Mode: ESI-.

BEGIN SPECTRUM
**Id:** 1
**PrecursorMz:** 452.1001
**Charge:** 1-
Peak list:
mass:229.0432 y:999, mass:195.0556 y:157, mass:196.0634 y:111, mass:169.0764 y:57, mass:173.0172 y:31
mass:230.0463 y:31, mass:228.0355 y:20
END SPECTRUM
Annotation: Ion formula probably C22H16F2N5O2S-. Confidence 0.51. Retention time: 47 s. Collision energy 35.

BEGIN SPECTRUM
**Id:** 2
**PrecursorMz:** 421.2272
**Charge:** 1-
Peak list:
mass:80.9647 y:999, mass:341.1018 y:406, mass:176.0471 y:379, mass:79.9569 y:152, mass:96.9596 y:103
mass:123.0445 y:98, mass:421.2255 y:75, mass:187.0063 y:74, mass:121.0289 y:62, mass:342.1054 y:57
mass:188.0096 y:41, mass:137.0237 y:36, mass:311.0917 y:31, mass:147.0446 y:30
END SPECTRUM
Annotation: [M-H]- of C20H38O7S; best candidate, uncertain: Docusate, CCCCC(CC)COC(=O)CC(C(=O)OCC(CC)CCCC)S(=O)(=O)O. Class: Fatty Acyls. This scan alone may not settle the call. Confidence 0.56. The spectrum may be mixed. Retention time: 50 s. Collision energy 35.
Annotated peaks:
80.9647: HO3S-
96.9596: HO4S-
121.0289: C7H5O2-
123.0445: C7H7O2-
176.0471: C10H8O3-•
187.0063: C7H7O4S-
421.2255: C20H37O7S- precursor
Possible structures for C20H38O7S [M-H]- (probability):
Docusate, CCCCC(CC)COC(=O)CC(C(=O)OCC(CC)CCCC)S(=O)(=O)O, p=0.56
1,4-dioctoxy-1,4-dioxobutane-2-sulfonic acid, CCCCCCCCOC(=O)CC(C(=O)OCCCCCCCC)S(=O)(=O)O, p=0.07
none of these, p=0.37

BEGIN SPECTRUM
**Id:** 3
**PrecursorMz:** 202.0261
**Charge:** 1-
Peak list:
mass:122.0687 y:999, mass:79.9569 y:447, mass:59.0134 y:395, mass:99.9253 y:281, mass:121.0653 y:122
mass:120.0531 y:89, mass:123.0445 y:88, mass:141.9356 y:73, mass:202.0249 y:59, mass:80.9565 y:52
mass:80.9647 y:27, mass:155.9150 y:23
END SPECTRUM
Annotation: Ion formula probably C8H9O4S-. What was isolated is the M+1 isotope of that ion. Retention time: 51 s. Collision energy 35.

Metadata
Organism or sample type: Homo sapiens
Instrument: Thermo Orbitrap Fusion Lumos Tribrid
Preparation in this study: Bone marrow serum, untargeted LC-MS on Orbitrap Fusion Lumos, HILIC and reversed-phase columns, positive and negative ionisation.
Time: day 28 after CAR T infusion
Method: HILIC negative
Clinical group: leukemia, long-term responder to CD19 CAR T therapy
Material: bone marrow serum
Treatment: CD19 CAR T cell therapy
Project: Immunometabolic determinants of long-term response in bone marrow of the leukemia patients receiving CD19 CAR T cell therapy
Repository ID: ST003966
